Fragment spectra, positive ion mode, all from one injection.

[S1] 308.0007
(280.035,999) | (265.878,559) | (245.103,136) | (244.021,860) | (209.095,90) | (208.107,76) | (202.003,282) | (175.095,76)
Reads as inorganic or metal-containing ion. This scan alone may not settle the call. Estimated probability 0.78. RT 1.1 min. Collision energy 35.

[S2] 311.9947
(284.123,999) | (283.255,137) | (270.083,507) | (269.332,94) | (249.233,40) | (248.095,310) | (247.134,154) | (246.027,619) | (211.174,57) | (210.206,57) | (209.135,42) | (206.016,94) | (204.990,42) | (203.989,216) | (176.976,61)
Reads as metal adduct ion. This scan alone may not settle the call. Estimated probability 0.69. RT 1.1 min. Collision energy 35.

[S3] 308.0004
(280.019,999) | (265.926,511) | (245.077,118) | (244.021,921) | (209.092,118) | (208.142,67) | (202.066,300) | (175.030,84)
Reads as inorganic or metal-containing ion. This scan alone may not settle the call. Estimated probability 0.78. RT 1.1 min. Collision energy 35.

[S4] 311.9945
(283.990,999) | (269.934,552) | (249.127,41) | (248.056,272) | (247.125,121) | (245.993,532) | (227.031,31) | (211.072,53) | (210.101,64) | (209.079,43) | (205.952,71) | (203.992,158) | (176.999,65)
Reads as metal adduct ion. This scan alone may not settle the call. Estimated probability 0.69. RT 1.1 min. Collision energy 35.

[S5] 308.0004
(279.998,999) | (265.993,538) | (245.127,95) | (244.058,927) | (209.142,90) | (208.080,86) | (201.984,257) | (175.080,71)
Reads as inorganic or metal-containing ion. This scan alone may not settle the call. Estimated probability 0.78. RT 1.1 min. Collision energy 35.

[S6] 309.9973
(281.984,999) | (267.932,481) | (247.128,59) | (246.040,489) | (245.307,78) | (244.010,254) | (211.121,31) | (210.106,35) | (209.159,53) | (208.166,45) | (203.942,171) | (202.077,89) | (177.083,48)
Reads as inorganic or metal-containing ion. This scan alone may not settle the call. Estimated probability 0.78. RT 1.1 min. Collision energy 35.

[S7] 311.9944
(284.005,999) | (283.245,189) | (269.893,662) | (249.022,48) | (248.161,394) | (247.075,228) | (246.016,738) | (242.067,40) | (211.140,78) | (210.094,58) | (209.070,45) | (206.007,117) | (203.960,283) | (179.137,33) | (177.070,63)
Reads as inorganic or metal-containing ion. This scan alone may not settle the call. Estimated probability 0.78. RT 1.1 min. Collision energy 35.

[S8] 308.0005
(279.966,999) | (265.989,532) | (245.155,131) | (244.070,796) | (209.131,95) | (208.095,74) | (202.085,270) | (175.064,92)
Reads as inorganic or metal-containing ion. This scan alone may not settle the call. Estimated probability 0.78. RT 1.2 min. Collision energy 35.

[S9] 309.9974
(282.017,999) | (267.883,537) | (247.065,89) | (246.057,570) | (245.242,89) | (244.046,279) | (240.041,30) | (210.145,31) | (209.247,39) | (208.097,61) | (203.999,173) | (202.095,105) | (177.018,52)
Reads as inorganic or metal-containing ion. This scan alone may not settle the call. Estimated probability 0.78. RT 1.2 min. Collision energy 35.

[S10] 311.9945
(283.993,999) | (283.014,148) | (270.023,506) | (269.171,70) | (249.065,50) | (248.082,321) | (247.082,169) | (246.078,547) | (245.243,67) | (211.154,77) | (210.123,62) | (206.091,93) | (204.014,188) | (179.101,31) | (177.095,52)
Reads as inorganic or metal-containing ion. This scan alone may not settle the call. Estimated probability 0.78. RT 1.2 min. Collision energy 35.

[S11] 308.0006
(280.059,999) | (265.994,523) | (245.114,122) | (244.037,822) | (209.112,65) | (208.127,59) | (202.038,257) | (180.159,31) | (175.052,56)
Reads as inorganic or metal-containing ion. This scan alone may not settle the call. Estimated probability 0.78. RT 1.2 min. Collision energy 35.

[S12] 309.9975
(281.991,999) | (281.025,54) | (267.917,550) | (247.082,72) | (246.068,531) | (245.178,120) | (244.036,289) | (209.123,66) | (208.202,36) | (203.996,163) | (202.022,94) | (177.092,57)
Reads as inorganic or metal-containing ion. This scan alone may not settle the call. Estimated probability 0.78. RT 1.2 min. Collision energy 35.

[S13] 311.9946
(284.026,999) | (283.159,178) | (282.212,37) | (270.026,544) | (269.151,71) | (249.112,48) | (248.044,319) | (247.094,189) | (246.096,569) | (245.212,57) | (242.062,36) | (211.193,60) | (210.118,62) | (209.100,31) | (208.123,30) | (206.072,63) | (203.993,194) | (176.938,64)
Reads as inorganic or metal-containing ion. This scan alone may not settle the call. Estimated probability 0.78. RT 1.2 min. Collision energy 35.

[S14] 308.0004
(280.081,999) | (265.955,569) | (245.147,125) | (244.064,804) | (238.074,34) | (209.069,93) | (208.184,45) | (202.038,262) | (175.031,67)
Reads as inorganic or metal-containing ion. This scan alone may not settle the call. Estimated probability 0.78. RT 1.2 min. Collision energy 35.

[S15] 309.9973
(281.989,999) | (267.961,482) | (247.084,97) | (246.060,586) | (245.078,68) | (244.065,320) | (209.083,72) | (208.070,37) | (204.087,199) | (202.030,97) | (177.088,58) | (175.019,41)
Reads as inorganic or metal-containing ion. This scan alone may not settle the call. Estimated probability 0.78. RT 1.2 min. Collision energy 35.

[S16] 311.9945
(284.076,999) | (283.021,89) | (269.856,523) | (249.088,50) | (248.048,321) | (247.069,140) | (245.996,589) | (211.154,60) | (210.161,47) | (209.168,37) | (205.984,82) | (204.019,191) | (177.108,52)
Reads as metal adduct ion. This scan alone may not settle the call. Estimated probability 0.69. RT 1.2 min. Collision energy 35.

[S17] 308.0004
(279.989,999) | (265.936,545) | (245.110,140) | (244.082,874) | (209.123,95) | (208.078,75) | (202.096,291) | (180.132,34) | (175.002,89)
Reads as inorganic or metal-containing ion. This scan alone may not settle the call. Estimated probability 0.78. RT 1.3 min. Collision energy 35.

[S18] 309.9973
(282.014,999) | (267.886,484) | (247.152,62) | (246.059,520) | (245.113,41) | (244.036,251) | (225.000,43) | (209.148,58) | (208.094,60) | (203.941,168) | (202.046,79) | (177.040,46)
Reads as inorganic or metal-containing ion. This scan alone may not settle the call. Estimated probability 0.78. RT 1.3 min. Collision energy 35.

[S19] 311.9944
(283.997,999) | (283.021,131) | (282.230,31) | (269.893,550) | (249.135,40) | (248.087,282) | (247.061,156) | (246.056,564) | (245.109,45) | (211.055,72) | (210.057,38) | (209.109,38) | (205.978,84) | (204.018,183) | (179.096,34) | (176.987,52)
Reads as inorganic or metal-containing ion. This scan alone may not settle the call. Estimated probability 0.78. RT 1.3 min. Collision energy 35.

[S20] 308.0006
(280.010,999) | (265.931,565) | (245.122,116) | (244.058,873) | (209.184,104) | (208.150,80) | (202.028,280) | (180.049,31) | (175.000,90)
Reads as inorganic or metal-containing ion. This scan alone may not settle the call. Estimated probability 0.78. RT 1.3 min. Collision energy 35.

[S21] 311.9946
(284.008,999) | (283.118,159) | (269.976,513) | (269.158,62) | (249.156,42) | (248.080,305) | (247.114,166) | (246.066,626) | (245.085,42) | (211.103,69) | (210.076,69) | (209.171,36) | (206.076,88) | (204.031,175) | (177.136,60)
Reads as inorganic or metal-containing ion. This scan alone may not settle the call. Estimated probability 0.78. RT 1.3 min. Collision energy 35.

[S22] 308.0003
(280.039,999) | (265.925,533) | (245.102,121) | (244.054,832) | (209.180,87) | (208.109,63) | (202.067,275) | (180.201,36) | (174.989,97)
Reads as inorganic or metal-containing ion. This scan alone may not settle the call. Estimated probability 0.78. RT 1.3 min. Collision energy 35.

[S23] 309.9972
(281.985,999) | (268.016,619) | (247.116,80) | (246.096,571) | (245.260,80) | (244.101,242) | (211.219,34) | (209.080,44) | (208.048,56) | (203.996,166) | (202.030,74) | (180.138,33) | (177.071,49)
Reads as inorganic or metal-containing ion. This scan alone may not settle the call. Estimated probability 0.78. RT 1.3 min. Collision energy 35.

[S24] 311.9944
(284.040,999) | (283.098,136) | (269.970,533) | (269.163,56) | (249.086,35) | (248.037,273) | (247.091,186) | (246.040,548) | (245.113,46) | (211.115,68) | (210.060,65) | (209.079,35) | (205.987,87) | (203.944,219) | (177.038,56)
Reads as metal adduct ion. This scan alone may not settle the call. Estimated probability 0.68. RT 1.3 min. Collision energy 35.

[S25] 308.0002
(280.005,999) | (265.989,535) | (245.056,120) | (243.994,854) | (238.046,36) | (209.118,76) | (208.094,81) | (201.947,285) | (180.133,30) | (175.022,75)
Reads as inorganic or metal-containing ion. This scan alone may not settle the call. Estimated probability 0.78. RT 1.3 min. Collision energy 35.

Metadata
Organism listed for the study: Brassica oleracea var. capitata
MS platform: LTQ-FT (Thermo Fisher Scientific)
Run details: cultivar: Kinkei201gou; organism: Brassica oleracea var. capitata; tissue: leaf
Data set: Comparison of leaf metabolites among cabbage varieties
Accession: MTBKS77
